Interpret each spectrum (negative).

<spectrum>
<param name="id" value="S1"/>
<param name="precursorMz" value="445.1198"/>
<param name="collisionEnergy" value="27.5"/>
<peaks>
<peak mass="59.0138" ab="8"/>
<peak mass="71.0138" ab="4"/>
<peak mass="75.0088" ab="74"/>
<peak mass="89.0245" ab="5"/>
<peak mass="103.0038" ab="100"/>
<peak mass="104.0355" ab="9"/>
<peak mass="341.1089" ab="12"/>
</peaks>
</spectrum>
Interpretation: Small ions: 104.0355 C3H6NO3-, 103.0038 C3H3O4-, 75.0088 C2H3O3-, 59.0138 C2H3O2-. Candidate ion formulas, none certain: C16H21N4O11- 0.24.

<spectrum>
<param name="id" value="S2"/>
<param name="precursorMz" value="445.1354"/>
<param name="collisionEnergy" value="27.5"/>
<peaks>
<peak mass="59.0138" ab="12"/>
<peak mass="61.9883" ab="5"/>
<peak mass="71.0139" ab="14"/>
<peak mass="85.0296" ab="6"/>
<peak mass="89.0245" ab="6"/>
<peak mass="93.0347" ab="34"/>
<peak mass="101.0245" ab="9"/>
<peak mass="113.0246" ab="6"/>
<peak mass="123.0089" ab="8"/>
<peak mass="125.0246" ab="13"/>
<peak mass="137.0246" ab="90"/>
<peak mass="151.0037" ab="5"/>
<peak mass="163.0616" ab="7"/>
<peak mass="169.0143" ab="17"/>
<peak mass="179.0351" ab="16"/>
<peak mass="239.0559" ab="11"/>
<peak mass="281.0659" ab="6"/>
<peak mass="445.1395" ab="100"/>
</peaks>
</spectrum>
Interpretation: Candidate ion formulas, none certain: C19H25O12- 0.70; C20H21N4O8- 0.28. If right, neutral C19H26O12, [M-H]-. Assuming C19H25O12-: fragments: 239.0559 C11H11O6-, 179.0351 C9H7O4-, 169.0143 C7H5O5-, 163.0616 C6H11O5-, 137.0246 C7H5O3-, 125.0246 C6H5O3-, 113.0246 C5H5O3-, 101.0245 C4H5O3-, 93.0347 C6H5O-, 89.0245 C3H5O3-, 85.0296 C4H5O2-, 71.0139 C3H3O2-, 59.0138 C2H3O2-. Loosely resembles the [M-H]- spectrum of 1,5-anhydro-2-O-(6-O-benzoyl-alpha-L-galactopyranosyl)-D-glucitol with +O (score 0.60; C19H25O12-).

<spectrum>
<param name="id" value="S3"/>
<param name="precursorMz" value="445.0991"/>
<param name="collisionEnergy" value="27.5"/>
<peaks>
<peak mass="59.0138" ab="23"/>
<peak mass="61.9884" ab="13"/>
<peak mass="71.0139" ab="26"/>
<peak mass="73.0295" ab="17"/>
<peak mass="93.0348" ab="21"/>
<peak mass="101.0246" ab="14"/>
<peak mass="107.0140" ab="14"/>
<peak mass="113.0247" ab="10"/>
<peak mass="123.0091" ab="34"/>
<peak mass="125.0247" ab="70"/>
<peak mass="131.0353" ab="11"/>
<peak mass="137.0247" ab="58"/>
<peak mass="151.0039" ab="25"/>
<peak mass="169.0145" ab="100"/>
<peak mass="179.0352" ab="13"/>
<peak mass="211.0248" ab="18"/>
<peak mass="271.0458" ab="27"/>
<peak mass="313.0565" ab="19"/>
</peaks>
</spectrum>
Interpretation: Candidate ion formulas, none certain: C19H17N4O9- 0.56; C18H21O13- 0.44. Assuming C19H17N4O9-: fragments: 313.0565 C13H13O9-, 271.0458 C11H11O8-, 211.0248 C9H7O6-, 179.0352 C9H7O4-, 169.0145 C7H5O5-, 137.0247 C7H5O3-, 131.0353 C5H7O4-, 125.0247 C6H5O3-, 113.0247 C5H5O3-, 101.0246 C4H5O3-, 93.0348 C6H5O-, 73.0295 C3H5O2-, 71.0139 C3H3O2-, 59.0138 C2H3O2-.

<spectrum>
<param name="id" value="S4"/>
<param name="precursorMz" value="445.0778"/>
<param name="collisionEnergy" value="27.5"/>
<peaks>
<peak mass="59.0138" ab="6" label="C2H3O2-"/>
<peak mass="91.0190" ab="4"/>
<peak mass="119.0141" ab="5"/>
<peak mass="137.0248" ab="4" label="C7H5O3-"/>
<peak mass="147.0092" ab="11"/>
<peak mass="163.0042" ab="3"/>
<peak mass="165.0197" ab="4" label="C8H5O4-"/>
<peak mass="175.0039" ab="9"/>
<peak mass="176.0117" ab="3"/>
<peak mass="202.0273" ab="5"/>
<peak mass="202.9989" ab="34"/>
<peak mass="209.0093" ab="7" label="C9H5O6-"/>
<peak mass="230.0220" ab="3"/>
<peak mass="246.9883" ab="100"/>
<peak mass="247.9921" ab="5"/>
<peak mass="401.0883" ab="11" label="C20H17O9- (CO2 lost)"/>
<peak mass="445.0767" ab="7" label="C21H17O11- (precursor)"/>
</peaks>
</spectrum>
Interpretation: Ion C21H17O11-, likely [M-H]- of C21H18O11; structure open. (p = 0.85).

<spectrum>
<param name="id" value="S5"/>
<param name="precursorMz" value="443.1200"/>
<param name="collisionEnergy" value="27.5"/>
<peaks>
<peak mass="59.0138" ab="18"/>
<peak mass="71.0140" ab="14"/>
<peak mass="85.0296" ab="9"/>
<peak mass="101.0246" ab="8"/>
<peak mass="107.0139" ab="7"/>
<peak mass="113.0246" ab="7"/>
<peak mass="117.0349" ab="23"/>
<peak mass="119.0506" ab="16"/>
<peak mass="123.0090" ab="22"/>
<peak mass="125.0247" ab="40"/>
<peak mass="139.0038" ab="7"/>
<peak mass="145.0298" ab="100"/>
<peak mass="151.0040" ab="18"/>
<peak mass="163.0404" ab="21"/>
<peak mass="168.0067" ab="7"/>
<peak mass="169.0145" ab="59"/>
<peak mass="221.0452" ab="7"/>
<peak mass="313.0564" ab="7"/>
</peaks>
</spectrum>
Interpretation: Candidate ion formulas, none certain: C20H19N4O8- 0.70; C19H23O12- 0.22. If right, neutral C20H20N4O8, [M-H]-. Assuming C20H19N4O8-: fragment formulas: 221.0452 C11H9O5-, 169.0145 C7H5O5-, 163.0404 C9H7O3-, 145.0298 C9H5O2-, 125.0247 C6H5O3-, 119.0506 C8H7O-, 117.0349 C8H5O-, 113.0246 C5H5O3-, 101.0246 C4H5O3-, 85.0296 C4H5O2-, 71.0140 C3H3O2-, 59.0138 C2H3O2-. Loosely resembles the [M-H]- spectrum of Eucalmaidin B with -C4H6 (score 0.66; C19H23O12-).

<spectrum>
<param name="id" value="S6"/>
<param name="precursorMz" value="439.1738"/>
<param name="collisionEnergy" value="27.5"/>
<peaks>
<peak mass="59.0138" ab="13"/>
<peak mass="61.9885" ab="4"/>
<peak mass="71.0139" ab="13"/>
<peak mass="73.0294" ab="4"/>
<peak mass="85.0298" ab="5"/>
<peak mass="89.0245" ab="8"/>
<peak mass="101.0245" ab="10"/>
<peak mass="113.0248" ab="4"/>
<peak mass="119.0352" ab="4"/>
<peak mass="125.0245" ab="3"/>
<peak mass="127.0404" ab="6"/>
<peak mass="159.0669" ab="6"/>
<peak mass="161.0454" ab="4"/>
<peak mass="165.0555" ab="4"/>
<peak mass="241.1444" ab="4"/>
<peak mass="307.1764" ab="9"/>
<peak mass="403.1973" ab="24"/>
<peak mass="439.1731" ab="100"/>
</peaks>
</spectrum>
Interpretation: Neutral losses: HCl to 403.1973. Small ions: 159.0669 C7H11O4-, 127.0404 C6H7O3-, 125.0245 C6H5O3-, 119.0352 C4H7O4-, 113.0248 C5H5O3-, 101.0245 C4H5O3-, 89.0245 C3H5O3-, 85.0298 C4H5O2-, 73.0294 C3H5O2-, 71.0139 C3H3O2-, 59.0138 C2H3O2-.

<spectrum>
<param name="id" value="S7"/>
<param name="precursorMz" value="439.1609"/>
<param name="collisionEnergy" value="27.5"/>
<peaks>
<peak mass="59.0138" ab="9" label="C2H3O2-"/>
<peak mass="71.0138" ab="7" label="C3H3O2-"/>
<peak mass="85.0659" ab="5" label="C5H9O-"/>
<peak mass="87.0088" ab="6" label="C3H3O3-"/>
<peak mass="89.0245" ab="4"/>
<peak mass="101.0246" ab="5" label="C4H5O3-"/>
<peak mass="113.0245" ab="3"/>
<peak mass="122.0378" ab="7"/>
<peak mass="137.0247" ab="3"/>
<peak mass="149.0246" ab="12" label="C8H5O3-"/>
<peak mass="150.0325" ab="60" label="C8H6O3-•"/>
<peak mass="165.0196" ab="21" label="C8H5O4-"/>
<peak mass="165.0559" ab="71" label="C9H9O3-"/>
<peak mass="180.0429" ab="18" label="C9H8O4-•"/>
<peak mass="195.0663" ab="100" label="C10H11O4-"/>
<peak mass="196.0694" ab="4"/>
<peak mass="309.0825" ab="5" label="C11H17O10-"/>
</peaks>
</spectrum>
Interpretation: [M-H]- of C21H28O10; best candidate, uncertain: COc1cc(C(O)C(CO)Oc2c(OC)cc(C(O)C(O)CO)cc2OC)ccc1O. (p = 0.63).
Ranked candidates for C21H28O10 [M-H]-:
COc1cc(C(O)C(CO)Oc2c(OC)cc(C(O)C(O)CO)cc2OC)ccc1O (0.63)
other (0.37)

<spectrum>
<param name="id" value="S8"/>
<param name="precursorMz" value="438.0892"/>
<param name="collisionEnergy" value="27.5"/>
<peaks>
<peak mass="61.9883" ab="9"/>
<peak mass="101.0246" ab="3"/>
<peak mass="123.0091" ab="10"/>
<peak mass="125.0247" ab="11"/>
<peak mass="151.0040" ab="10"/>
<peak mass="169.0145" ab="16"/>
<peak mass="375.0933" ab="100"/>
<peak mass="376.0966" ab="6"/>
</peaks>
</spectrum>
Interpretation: Candidate ion formulas, none certain: C19H21ClN3O5S- 0.52; C16H24NO9S2- 0.47. If right, neutral C19H22ClN3O5S, [M-H]-. Assuming C19H21ClN3O5S-: fragments: 169.0145 C7H5O5-, 125.0247 C6H5O3-.

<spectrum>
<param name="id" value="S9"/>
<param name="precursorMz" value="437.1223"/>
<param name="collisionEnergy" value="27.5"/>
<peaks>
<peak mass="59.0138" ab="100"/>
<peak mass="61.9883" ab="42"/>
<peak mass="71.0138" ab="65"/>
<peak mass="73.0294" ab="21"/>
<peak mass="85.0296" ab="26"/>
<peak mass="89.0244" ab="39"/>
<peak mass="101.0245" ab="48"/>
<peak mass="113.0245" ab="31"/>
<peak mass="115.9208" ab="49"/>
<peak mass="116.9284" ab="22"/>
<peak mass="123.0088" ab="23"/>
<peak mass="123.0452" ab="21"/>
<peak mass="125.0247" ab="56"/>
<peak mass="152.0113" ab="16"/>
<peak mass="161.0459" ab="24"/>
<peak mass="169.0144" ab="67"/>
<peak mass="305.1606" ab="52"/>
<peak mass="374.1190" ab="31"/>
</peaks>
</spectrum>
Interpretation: Small ions: 161.0459 C6H9O5-, 125.0247 C6H5O3-, 123.0452 C7H7O2-, 113.0245 C5H5O3-, 101.0245 C4H5O3-, 89.0244 C3H5O3-, 85.0296 C4H5O2-, 73.0294 C3H5O2-, 71.0138 C3H3O2-, 59.0138 C2H3O2-.

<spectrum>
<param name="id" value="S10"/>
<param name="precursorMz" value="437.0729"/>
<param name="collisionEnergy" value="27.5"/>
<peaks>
<peak mass="59.0138" ab="5" label="C2H3O2-"/>
<peak mass="61.9883" ab="7"/>
<peak mass="71.0139" ab="4" label="C3H3O2-"/>
<peak mass="125.0248" ab="4"/>
<peak mass="139.0403" ab="6" label="C7H7O3-"/>
<peak mass="169.0144" ab="4"/>
<peak mass="189.0195" ab="5"/>
<peak mass="190.0273" ab="18" label="C10H6O4-•"/>
<peak mass="202.0271" ab="4"/>
<peak mass="218.0221" ab="20" label="C11H6O5-•"/>
<peak mass="228.0063" ab="5"/>
<peak mass="229.0140" ab="4"/>
<peak mass="246.0166" ab="4"/>
<peak mass="256.0019" ab="3"/>
<peak mass="257.0093" ab="9"/>
<peak mass="274.0117" ab="100"/>
<peak mass="275.0181" ab="15"/>
<peak mass="437.0717" ab="96" label="C19H17O12- (precursor)"/>
</peaks>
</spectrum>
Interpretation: Tentatively O=c1c2cc(O)c(O)cc2oc2cc(O)c(OC3OC(CO)C(O)C(O)C3O)c(O)c12 or a related isomer (C19H18O12, [M-H]-). Class: Benzopyrans. (p = 0.51).

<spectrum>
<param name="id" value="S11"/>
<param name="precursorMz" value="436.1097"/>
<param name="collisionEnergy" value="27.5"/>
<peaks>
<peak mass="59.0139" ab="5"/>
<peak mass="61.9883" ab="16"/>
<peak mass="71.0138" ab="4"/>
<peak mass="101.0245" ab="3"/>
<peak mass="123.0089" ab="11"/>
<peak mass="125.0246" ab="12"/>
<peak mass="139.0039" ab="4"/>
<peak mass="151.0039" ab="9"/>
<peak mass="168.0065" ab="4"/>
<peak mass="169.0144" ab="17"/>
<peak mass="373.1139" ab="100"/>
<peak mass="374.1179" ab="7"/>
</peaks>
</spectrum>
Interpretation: Candidate ion formulas, none certain: C16H22NO13- 0.80; C20H23ClN3O4S- 0.12. Assuming C16H22NO13-: assigned ions: 169.0144 C7H5O5-, 125.0246 C6H5O3-, 71.0138 C3H3O2-, 59.0139 C2H3O2-.

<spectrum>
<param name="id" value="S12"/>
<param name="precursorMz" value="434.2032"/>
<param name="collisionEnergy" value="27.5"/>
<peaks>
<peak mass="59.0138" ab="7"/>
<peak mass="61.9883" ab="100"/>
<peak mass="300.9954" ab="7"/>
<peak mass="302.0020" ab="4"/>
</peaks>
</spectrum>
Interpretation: Small ions: 59.0138 C2H3O2-. Candidate ion formulas, none certain: C19H32NO10- 0.75; C20H36NO5S2- 0.12.

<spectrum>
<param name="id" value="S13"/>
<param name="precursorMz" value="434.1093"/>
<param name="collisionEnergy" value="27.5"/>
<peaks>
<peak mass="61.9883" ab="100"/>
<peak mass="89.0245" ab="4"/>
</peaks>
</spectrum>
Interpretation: Candidate ion formulas, none certain: C20H20NO10- 0.79.

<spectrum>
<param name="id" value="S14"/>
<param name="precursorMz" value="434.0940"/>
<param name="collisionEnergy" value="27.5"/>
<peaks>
<peak mass="59.0138" ab="11" label="C2H3O2-"/>
<peak mass="61.9883" ab="100"/>
<peak mass="71.0139" ab="9" label="C3H3O2-"/>
<peak mass="75.0087" ab="8" label="C2H3O3-"/>
<peak mass="85.0297" ab="10" label="C4H5O2-"/>
<peak mass="87.0089" ab="4"/>
<peak mass="99.0090" ab="5" label="C4H3O3-"/>
<peak mass="113.0245" ab="11" label="C5H5O3-"/>
<peak mass="121.0297" ab="52" label="C7H5O2-"/>
<peak mass="137.0250" ab="5" label="C7H5O3-"/>
<peak mass="169.0148" ab="5" label="C7H5O5-"/>
<peak mass="249.0613" ab="31" label="C9H13O8-"/>
<peak mass="299.9912" ab="7"/>
<peak mass="300.9959" ab="24"/>
<peak mass="302.0021" ab="15"/>
<peak mass="313.0557" ab="4" label="C13H13O9-"/>
<peak mass="371.0983" ab="80"/>
<peak mass="372.1018" ab="8"/>
</peaks>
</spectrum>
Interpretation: Ion formula probably C16H20NO13-. (p = 0.51).

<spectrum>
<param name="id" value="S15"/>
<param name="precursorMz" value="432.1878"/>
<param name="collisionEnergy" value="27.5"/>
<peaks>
<peak mass="59.0138" ab="13" label="C2H3O2-"/>
<peak mass="61.9883" ab="100"/>
<peak mass="71.0139" ab="7" label="C3H3O2-"/>
<peak mass="89.0245" ab="10" label="C3H5O3-"/>
<peak mass="101.0246" ab="5" label="C4H5O3-"/>
<peak mass="149.0457" ab="5" label="C5H9O5-"/>
<peak mass="299.9910" ab="11"/>
<peak mass="300.9990" ab="7"/>
</peaks>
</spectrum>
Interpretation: Ion formula probably C19H30NO10-. (p = 0.78).

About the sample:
Study organism: Quercus aliena var. acutiserrata
MS platform: Q Exactive
Study: Reference metabolome of Quercus aliena var. acutiserrata, several tissues, redundant spectra removed
